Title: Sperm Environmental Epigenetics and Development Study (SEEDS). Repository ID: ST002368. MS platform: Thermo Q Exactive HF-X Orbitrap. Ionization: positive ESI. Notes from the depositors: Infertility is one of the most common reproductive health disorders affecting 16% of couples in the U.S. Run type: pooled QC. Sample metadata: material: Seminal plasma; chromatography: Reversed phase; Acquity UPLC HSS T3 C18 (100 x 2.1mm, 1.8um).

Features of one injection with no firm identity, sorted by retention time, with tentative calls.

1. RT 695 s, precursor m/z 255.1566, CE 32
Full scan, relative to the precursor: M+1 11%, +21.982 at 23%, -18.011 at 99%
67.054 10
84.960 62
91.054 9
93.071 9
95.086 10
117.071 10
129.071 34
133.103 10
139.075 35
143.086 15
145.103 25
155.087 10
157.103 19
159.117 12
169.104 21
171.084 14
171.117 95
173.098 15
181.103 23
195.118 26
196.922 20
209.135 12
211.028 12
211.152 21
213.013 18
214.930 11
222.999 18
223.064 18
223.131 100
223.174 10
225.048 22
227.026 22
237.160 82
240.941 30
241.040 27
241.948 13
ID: Losses from the precursor: CH4O to 223.131.

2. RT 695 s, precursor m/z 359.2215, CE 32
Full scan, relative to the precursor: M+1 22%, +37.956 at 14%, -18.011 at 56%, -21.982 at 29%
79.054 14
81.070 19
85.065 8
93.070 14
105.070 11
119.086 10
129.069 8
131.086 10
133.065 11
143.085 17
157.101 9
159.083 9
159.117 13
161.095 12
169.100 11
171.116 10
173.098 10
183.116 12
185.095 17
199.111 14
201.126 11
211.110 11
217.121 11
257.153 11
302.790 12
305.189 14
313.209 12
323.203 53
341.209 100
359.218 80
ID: Losses from the precursor: 3 H2O to 305.189. Fragments with one fitting formula: 159.117 C12H15+, 157.101 C12H13+, 143.085 C11H11+, 131.086 C10H11+, 105.070 C8H9+, 93.070 C7H9+, 85.065 C5H9O+, 81.070 C6H9+, 79.054 C6H7+.

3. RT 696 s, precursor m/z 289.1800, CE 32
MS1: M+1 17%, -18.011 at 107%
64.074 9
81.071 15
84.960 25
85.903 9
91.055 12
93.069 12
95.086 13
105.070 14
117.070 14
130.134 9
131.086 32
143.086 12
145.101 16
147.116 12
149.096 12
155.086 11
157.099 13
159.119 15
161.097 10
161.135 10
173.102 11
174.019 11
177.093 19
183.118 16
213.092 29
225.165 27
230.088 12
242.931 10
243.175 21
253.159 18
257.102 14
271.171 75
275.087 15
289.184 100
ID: Losses from the precursor: H2O to 271.171, 2 H2O to 253.159, CH2O2 to 243.175, CH2O2 + H2O to 225.165. Fragments with one fitting formula: 155.086 C12H11+, 149.096 C10H13O+, 147.116 C11H15+, 145.101 C11H13+, 143.086 C11H11+, 131.086 C10H11+, 130.134 C6H16N3+, 117.070 C9H9+, 105.070 C8H9+, 95.086 C7H11+, 93.069 C7H9+, 91.055 C7H7+. Possible markers: 91.055 (benzyl or tropylium).

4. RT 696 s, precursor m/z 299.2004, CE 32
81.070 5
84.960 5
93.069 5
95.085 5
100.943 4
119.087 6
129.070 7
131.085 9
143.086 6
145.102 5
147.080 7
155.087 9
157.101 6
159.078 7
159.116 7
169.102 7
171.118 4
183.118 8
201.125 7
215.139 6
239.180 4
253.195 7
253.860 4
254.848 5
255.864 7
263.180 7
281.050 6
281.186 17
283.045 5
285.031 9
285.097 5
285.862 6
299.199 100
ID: Ion formula C20H27O2+; adduct and structure open. The spectrum may be mixed.
Candidates for C20H28O3 [M+H-H2O]+, with the chance of each: 15-deoxy-PGJ2, CCCCCC=CC=C1C(=O)C=CC1CC=CCCCC(=O)O (16%); not listed (84%)
Peak assignments: 81.070 C6H9+; 93.069 C7H9+; 95.085 C7H11+; 129.070 C10H9+ loss of C10H18O2; 131.085 C10H11+ loss of C10H16O2; 143.086 C11H11+ loss of C9H16O2; 145.102 C11H13+ loss of C9H14O2; 147.080 C10H11O+ loss of C10H16O; 155.087 C12H11+ loss of C8H16O2; 157.101 C12H13+ loss of C8H14O2; 159.116 C12H15+ loss of C8H12O2; 169.102 C13H13+ loss of C7H14O2; 183.118 C14H15+ loss of C6H12O2; 239.180 C18H23+ loss of C2H4O2; 253.195 C19H25+ loss of CH2O2; 263.180 C20H23+ loss of 2 H2O; 299.199 precursor

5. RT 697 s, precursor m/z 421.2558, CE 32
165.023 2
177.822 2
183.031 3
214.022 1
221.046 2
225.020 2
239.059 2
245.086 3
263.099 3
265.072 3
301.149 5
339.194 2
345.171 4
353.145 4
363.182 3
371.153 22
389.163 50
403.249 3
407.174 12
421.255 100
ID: Tentative composition C22H38NaO6+. This scan alone may not settle the call. The spectrum may be mixed.

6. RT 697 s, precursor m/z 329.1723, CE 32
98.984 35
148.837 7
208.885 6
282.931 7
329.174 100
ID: Tentative composition C18H26NaO4+. This scan alone may not settle the call. The spectrum may be mixed.

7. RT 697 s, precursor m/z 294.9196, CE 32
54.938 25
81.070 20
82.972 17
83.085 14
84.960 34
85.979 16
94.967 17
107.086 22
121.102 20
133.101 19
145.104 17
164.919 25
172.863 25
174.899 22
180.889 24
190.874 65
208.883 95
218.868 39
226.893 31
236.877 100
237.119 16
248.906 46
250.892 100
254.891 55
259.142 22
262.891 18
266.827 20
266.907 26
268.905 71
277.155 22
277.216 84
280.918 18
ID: Likely inorganic or metal-containing ion. This scan alone may not settle the call. The spectrum may be mixed.

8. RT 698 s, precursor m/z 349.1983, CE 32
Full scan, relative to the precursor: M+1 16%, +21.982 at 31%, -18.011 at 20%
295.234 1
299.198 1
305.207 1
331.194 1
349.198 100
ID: Tentative composition C18H30NaO5+. This scan alone may not settle the call.
